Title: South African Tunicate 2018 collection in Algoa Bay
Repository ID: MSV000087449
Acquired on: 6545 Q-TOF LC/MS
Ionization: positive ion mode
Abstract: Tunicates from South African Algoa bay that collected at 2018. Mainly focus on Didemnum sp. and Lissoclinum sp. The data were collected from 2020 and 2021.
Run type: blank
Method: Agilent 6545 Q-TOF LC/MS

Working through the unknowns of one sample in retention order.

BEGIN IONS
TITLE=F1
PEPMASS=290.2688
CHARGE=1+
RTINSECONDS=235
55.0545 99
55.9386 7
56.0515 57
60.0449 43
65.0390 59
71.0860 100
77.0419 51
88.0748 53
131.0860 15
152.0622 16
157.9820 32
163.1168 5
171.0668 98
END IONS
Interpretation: Tentative composition C16H36NO3+.
Annotated peaks: m/z 88.0748 C4H10NO+; m/z 71.0860 C5H11+; m/z 65.0390 C5H5+; m/z 60.0449 C2H6NO+; m/z 55.0545 C4H7+
Candidates for C16H32O3 [M+NH4]+, with the chance of each: Hexadecanoic acid, 8-hydroxy-, (S)-, CCCCCCCCC(O)CCCCCCC(=O)O: 0.06; CCCCCC(=O)OCCCCCCCCCCO (in silico): 0.06; Jalapinolic acid, CCCCCC(O)CCCCCCCCCC(=O)O: 0.03; other: 0.85

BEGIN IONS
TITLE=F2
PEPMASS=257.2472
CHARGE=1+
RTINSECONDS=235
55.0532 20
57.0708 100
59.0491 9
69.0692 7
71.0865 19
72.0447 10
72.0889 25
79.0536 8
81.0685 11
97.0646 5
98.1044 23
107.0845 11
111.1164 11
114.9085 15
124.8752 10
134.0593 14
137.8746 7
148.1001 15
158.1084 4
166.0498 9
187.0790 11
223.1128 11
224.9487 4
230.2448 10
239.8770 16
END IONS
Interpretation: Ion C16H33O2+, likely [M+H]+ of C16H32O2; structure open.

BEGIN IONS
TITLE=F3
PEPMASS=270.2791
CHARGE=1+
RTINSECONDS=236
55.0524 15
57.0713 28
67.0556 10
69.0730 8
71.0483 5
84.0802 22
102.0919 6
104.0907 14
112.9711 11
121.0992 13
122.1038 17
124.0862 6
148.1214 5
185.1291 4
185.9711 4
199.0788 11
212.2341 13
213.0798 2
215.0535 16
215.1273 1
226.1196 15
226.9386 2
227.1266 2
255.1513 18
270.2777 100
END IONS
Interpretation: Ion C17H36NO+, likely [M+H]+ of C17H35NO; structure open.

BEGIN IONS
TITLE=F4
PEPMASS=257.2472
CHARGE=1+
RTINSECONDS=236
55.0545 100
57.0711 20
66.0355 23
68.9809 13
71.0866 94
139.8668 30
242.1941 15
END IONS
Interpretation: Ion C16H33O2+, likely [M+H]+ of C16H32O2; structure open.

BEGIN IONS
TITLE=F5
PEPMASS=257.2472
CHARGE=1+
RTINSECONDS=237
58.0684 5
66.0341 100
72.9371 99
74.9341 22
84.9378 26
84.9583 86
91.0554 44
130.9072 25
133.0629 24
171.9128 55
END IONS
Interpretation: Tentative composition C16H33O2+. Much of the strong signal is not assigned to this ion.

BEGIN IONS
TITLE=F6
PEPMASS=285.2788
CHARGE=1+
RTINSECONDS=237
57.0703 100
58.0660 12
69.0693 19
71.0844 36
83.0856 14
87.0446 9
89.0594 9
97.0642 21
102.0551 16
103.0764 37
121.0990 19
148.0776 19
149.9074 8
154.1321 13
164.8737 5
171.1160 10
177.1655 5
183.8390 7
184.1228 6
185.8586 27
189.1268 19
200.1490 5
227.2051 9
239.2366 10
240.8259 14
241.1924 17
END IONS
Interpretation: Ion C18H37O2+, likely [M+H]+ of C18H36O2; structure open.

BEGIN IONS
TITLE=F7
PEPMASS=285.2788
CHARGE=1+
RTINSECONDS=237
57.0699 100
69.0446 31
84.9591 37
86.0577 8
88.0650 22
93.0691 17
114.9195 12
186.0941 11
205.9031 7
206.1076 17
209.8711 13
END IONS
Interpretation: [M+H]+ of C18H36O2; a weak lead is ethyl hexadecanoate, CCCCCCCCCCCCCCCC(=O)OCC or something close to it. Much of the strong signal is not assigned to this ion.

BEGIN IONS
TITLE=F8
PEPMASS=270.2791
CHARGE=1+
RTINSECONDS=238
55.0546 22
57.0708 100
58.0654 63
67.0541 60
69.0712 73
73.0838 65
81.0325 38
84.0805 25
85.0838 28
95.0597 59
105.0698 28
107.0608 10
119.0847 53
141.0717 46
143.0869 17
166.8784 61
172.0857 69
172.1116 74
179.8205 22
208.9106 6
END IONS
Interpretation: Composition C17H36NO+; not identified further. This scan alone may not settle the call.

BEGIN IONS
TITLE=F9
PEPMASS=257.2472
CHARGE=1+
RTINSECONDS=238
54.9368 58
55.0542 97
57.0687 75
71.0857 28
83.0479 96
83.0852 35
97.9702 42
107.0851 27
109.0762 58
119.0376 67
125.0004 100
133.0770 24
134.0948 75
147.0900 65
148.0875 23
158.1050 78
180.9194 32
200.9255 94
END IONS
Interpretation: Ion C16H33O2+, likely [M+H]+ of C16H32O2; structure open. Much of the strong signal is not assigned to this ion.

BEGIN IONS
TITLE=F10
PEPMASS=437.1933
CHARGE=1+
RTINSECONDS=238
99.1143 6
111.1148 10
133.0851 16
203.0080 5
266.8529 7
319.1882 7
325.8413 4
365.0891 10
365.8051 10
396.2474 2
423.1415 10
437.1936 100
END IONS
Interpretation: Tentative composition C24H30NaO6+. This scan alone may not settle the call.

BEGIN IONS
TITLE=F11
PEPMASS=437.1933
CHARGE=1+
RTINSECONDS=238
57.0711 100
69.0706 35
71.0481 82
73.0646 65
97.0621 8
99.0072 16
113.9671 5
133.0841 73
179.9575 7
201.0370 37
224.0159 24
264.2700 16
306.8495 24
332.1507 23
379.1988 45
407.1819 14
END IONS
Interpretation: Tentative composition C24H30NaO6+. This scan alone may not settle the call.

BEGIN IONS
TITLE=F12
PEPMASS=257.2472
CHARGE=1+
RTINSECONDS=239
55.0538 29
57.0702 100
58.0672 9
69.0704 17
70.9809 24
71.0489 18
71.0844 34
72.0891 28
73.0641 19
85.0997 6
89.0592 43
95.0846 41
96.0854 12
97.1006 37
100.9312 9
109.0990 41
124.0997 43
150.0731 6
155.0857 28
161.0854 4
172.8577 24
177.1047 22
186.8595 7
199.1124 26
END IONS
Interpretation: Ion C16H33O2+, likely [M+H]+ of C16H32O2; structure open.
Annotated peaks: m/z 97.1006 C7H13+; m/z 95.0846 C7H11+; m/z 73.0641 C4H9O+; m/z 71.0489 C4H7O+; m/z 69.0704 C5H9+; m/z 57.0702 C4H9+; m/z 55.0538 C4H7+
Candidates for C16H32O2 [M+H]+, with the chance of each: Palmitic acid, CCCCCCCCCCCCCCCC(=O)O: 0.10; other: 0.90

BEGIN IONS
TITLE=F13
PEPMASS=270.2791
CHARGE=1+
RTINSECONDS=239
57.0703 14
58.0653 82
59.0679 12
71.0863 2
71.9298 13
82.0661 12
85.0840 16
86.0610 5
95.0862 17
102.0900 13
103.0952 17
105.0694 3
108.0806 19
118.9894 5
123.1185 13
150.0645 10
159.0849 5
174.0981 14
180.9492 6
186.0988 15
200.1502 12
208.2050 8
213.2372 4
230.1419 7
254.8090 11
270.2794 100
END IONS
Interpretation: Ion C17H36NO+, likely [M+H]+ of C17H35NO; structure open.

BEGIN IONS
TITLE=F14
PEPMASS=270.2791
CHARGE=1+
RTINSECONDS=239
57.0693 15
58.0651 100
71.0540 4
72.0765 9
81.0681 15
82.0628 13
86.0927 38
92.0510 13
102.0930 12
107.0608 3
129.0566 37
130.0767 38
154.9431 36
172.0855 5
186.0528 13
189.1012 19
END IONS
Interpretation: Tentative composition C17H36NO+.

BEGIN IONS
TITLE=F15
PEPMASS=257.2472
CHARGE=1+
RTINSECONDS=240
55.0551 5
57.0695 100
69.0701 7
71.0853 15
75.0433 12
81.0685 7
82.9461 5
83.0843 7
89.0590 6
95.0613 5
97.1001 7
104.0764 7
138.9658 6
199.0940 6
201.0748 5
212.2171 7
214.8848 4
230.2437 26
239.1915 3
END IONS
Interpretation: Ion C16H33O2+, likely [M+H]+ of C16H32O2; structure open. Likely class: Fatty Acyls.
Annotated peaks: m/z 75.0433 C3H7O2+; m/z 71.0853 C5H11+; m/z 69.0701 C5H9+; m/z 57.0695 C4H9+; m/z 55.0551 C4H7+
Candidates for C16H32O2 [M+H]+, with the chance of each: Methyl pentadecanoate, CCCCCCCCCCCCCCC(=O)OC: 0.30; Butyl laurate, CCCCCCCCCCCC(=O)OCCCC: 0.12; Palmitic acid, CCCCCCCCCCCCCCCC(=O)O: 0.04; other: 0.54

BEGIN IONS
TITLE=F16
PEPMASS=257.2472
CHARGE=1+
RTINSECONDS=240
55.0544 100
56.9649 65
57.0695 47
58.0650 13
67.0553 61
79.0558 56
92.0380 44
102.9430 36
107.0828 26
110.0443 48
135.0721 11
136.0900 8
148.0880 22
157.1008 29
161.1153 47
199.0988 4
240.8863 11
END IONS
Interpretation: Ion C16H33O2+, likely [M+H]+ of C16H32O2; structure open. Much of the strong signal is not assigned to this ion.
